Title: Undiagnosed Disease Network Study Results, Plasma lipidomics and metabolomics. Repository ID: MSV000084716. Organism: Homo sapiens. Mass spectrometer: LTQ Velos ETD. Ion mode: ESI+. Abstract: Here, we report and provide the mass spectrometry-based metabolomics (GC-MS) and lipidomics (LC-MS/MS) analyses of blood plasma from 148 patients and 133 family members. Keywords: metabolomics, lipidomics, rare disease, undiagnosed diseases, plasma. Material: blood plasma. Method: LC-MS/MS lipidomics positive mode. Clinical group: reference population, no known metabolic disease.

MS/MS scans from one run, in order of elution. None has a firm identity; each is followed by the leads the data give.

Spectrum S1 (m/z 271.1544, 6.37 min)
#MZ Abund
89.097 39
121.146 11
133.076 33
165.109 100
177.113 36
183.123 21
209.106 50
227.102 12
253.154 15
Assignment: The ion is C14H23O5+. A better scan would help confirm this. Some main peaks are unassigned, so the spectrum may be mixed.

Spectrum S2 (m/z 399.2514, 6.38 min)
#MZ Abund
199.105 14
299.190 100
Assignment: The ion is C18H40O7P+. A better scan would help confirm this. Some main peaks are unassigned, so the spectrum may be mixed.

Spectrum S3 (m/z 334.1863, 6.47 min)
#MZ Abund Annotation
97.065 100 C6H9O+
99.044 61 C5H7O2+
101.060 67 C5H9O2+
111.080 24 C7H11O+
113.060 43 C6H9O2+
115.075 63 C6H11O2+
123.081 29 C8H11O+
131.071 60 C6H11O3+
148.893 18
169.087 54 C9H13O3+
196.067 17
215.128 81 C11H19O4+
227.079 19
272.894 18
306.281 20
316.194 25
316.231 22
Assignment: Likely formula C15H24O7 ([M+NH4]+, ion C15H28NO7+). A better scan would help confirm this.

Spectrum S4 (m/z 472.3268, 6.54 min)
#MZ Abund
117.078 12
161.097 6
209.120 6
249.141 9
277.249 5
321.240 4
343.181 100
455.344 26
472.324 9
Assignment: The ion is C25H46NO7+. A better scan would help confirm this. Some main peaks are unassigned, so the spectrum may be mixed.

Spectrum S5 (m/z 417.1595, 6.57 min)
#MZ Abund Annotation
117.010 1
133.102 1 C10H13+
147.021 1 C5H8O3P+
147.117 11 C11H15+
159.081 1 C11H11O+
161.133 1 C12H17+
165.031 1
189.164 2 C14H21+
210.992 1 C5H9O5P2+
215.084 1
215.143 3 C15H19O+
223.052 4 C11H12O3P+
229.003 17 C5H11O6P2+
279.115 4 C15H20O3P+
305.035 4 C11H15O6P2+
361.097 9 C15H23O6P2+
417.160 100 C19H31O6P2+ precursor
Assignment: Tentatively CC(C)(C)c1ccc(OP2OCC3(COP(O)OC3)CO2)c(C(C)(C)C)c1 or a related isomer (C19H30O6P2, [M+H]+).
Candidates for C19H30O6P2 [M+H]+, with the chance of each: CC(C)(C)c1ccc(OP2OCC3(COP(O)OC3)CO2)c(C(C)(C)C)c1: 0.35; something else: 0.65

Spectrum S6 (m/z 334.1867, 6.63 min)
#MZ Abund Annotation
97.065 100 C6H9O+
99.044 69 C5H7O2+
101.060 61 C5H9O2+
111.044 31 C6H7O2+
113.060 56 C6H9O2+
115.075 53 C6H11O2+
123.080 26 C8H11O+
125.060 26 C7H9O2+
131.070 60 C6H11O3+
151.828 22
157.087 44 C8H13O3+
169.086 52 C9H13O3+
184.900 22
215.128 63 C11H19O4+
270.235 18
278.763 19
316.195 22
316.227 31
Assignment: Ion formula probably C15H28NO7+. The call may need more than this one scan.

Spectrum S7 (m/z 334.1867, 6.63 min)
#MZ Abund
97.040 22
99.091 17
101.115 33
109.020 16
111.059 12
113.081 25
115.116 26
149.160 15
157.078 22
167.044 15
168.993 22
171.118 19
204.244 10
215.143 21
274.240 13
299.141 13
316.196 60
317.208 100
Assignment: By mass alone: 99.091 C5H11N2+, 97.040 C4H5N2O+. No formula scored well. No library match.

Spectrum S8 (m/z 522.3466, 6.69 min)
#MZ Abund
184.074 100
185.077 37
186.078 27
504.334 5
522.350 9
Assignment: A weak lead: LPC 18:2, C26H50NO7P, [M+H]+. What was isolated is the M+2 isotope of that ion.

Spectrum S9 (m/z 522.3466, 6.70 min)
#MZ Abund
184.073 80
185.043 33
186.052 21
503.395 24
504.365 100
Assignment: The ion is C26H51NO7P+. What was isolated is the M+2 isotope of that ion.

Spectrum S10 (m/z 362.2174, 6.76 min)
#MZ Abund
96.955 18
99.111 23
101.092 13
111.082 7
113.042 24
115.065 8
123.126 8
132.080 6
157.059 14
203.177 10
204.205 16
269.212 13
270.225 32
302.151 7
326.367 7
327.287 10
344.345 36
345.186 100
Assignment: The ion is C17H32NO7+. A better scan would help confirm this.

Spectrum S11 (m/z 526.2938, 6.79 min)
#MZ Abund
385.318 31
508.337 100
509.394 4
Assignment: Ion formula probably C30H36N7O2+. A better scan would help confirm this. Some main peaks are unassigned, so the spectrum may be mixed.

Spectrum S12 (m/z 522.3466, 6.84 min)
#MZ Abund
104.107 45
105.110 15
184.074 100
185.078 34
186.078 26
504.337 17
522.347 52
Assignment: Probably LPC 18:2, C26H50NO7P, as [M+H]+. What was isolated is the M+2 isotope of that ion.

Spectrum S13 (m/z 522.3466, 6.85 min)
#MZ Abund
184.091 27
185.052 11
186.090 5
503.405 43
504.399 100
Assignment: The ion is C26H51NO7P+. What was isolated is the M+2 isotope of that ion.

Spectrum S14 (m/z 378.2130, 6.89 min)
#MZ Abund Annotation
95.086 31 C7H11+
97.065 66 C6H9O+
99.044 100 C5H7O2+
101.059 38 C5H9O2+
111.081 17 C7H11O+
113.060 34 C6H9O2+
115.075 39 C6H11O2+
123.081 42 C8H11O+
128.921 13
131.071 21 C6H11O3+
131.902 11
141.092 36 C8H13O2+
142.100 32
144.823 13
175.800 12
226.852 13
240.273 16
360.292 29
Assignment: Ion formula probably C17H32NO8+. A better scan would help confirm this.

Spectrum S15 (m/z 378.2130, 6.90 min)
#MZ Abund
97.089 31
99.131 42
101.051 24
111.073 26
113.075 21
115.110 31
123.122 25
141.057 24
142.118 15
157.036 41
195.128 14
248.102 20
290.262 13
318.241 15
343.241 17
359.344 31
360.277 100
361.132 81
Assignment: Ion formula probably C17H32NO8+. A better scan would help confirm this.

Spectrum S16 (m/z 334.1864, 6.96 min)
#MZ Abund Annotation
97.065 100 C6H9O+
99.044 81 C5H7O2+
101.060 42 C5H9O2+
109.065 25 C7H9O+
111.044 21 C6H7O2+
113.060 40 C6H9O2+
115.076 30 C6H11O2+
131.071 34 C6H11O3+
145.989 17
169.086 43 C9H13O3+
200.167 17
215.128 82 C11H19O4+
238.732 17
241.275 29
259.760 18
310.915 16
316.185 19
316.234 27
Assignment: Likely formula C15H24O7 ([M+NH4]+, ion C15H28NO7+). A better scan would help confirm this.

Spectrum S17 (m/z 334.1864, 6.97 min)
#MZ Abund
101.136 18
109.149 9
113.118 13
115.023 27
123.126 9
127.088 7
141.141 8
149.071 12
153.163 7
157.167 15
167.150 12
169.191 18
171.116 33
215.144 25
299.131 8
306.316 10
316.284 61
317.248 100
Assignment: The ion is C15H28NO7+. A better scan would help confirm this.

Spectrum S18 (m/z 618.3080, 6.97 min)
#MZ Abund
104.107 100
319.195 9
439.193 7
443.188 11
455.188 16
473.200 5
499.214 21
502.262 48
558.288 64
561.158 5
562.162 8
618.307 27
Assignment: Neutral losses: C2H4O2 to 558.288. By mass alone: 104.107 C5H14NO+. No formula scored well. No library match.

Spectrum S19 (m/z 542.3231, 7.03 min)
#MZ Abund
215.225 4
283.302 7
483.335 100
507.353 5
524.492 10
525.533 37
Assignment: The ion is C26H50NNaO7P+. A better scan would help confirm this.

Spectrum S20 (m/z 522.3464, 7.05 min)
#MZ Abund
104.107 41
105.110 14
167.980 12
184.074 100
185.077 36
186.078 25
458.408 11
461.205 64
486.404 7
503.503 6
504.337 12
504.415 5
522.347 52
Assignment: Ion formula probably C26H51NO7P+. What was isolated is the M+2 isotope of that ion.

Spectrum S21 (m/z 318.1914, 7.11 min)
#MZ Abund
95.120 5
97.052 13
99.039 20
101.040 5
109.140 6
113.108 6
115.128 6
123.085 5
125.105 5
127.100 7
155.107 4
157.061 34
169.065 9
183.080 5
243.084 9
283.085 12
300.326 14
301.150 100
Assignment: The ion is C15H28NO6+. A better scan would help confirm this.

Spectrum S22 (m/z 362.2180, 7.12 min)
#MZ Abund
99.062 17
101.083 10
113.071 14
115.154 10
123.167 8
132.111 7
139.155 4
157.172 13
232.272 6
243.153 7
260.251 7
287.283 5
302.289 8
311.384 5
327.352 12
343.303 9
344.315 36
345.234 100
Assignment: The ion is C17H32NO7+. A better scan would help confirm this.

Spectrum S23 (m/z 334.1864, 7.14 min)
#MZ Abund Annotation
95.086 25 C7H11+
97.065 78 C6H9O+
99.044 52 C5H7O2+
101.060 52 C5H9O2+
109.102 24 C8H13+
113.060 49 C6H9O2+
115.076 43 C6H11O2+
120.088 25
154.070 19
169.087 44 C9H13O3+
172.785 20
215.129 100 C11H19O4+
241.272 23
279.805 22
314.732 19
316.194 29
Assignment: Ion formula probably C15H28NO7+. A better scan would help confirm this.

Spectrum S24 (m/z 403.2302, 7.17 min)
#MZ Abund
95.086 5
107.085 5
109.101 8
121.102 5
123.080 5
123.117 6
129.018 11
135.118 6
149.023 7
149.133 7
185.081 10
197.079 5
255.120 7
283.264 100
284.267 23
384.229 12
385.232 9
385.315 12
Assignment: By mass alone: 149.133 C11H17+, 135.118 C10H15+, 129.018 C5H5O4+, 123.117 C9H15+, 109.101 C8H13+, 95.086 C7H11+. Ranked ion formulas (unconfirmed): C24H35O3S+, score 0.12. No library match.

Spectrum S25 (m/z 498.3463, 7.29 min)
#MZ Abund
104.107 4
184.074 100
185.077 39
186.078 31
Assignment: Ion formula probably C24H51NO7P+. What was isolated is the M+2 isotope of that ion.
